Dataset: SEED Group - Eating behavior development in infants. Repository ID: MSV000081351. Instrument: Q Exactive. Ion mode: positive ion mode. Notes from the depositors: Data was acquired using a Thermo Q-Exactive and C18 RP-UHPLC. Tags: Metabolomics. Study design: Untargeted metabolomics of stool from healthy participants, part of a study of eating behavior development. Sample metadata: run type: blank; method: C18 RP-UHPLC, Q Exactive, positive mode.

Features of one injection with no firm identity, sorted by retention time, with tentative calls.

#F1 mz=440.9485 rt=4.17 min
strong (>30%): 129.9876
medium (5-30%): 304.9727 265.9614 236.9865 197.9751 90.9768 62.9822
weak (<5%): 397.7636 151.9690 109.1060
Likely inorganic or metal-containing ion.

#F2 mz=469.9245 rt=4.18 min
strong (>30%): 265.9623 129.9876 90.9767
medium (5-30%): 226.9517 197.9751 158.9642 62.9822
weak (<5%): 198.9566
Likely inorganic or metal-containing ion.

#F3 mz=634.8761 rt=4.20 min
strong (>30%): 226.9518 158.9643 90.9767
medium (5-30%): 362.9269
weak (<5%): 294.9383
Likely inorganic or metal-containing ion.

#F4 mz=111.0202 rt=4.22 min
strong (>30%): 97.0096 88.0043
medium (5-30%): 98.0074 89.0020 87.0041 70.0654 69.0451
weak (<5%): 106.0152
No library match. Formula: undetermined.

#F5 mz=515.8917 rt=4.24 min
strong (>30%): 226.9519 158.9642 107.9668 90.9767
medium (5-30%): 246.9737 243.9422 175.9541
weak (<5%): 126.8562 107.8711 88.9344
Likely inorganic or metal-containing ion.

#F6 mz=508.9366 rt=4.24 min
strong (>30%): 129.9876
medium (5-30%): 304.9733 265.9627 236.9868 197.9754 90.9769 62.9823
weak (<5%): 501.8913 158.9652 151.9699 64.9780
Likely inorganic or metal-containing ion.

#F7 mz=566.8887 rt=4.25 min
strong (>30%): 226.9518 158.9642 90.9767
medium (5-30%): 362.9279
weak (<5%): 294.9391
Likely inorganic or metal-containing ion.

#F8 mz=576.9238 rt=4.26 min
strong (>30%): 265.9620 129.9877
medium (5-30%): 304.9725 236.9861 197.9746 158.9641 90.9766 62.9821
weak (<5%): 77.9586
Likely inorganic or metal-containing ion.

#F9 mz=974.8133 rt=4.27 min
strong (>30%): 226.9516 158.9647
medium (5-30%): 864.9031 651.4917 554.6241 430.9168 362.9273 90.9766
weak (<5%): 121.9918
Likely salt cluster ion: C14H10O24F6Na13+.

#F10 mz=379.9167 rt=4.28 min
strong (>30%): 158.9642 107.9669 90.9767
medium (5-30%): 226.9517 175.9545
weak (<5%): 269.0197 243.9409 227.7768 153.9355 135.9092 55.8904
Likely inorganic or metal-containing ion.

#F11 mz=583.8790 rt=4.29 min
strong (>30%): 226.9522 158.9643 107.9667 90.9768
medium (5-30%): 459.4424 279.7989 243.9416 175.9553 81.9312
Likely inorganic or metal-containing ion.

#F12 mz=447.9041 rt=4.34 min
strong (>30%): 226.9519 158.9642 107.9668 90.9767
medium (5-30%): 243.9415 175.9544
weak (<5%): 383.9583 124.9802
Likely inorganic or metal-containing ion.

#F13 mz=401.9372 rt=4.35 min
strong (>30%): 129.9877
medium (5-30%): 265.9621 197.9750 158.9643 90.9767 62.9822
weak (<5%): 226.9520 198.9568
Likely inorganic or metal-containing ion.

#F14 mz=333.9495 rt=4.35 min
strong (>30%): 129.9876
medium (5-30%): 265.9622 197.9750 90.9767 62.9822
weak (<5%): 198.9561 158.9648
Likely inorganic or metal-containing ion.

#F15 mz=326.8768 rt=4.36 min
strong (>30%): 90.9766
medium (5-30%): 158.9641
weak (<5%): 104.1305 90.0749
Likely inorganic or metal-containing ion.
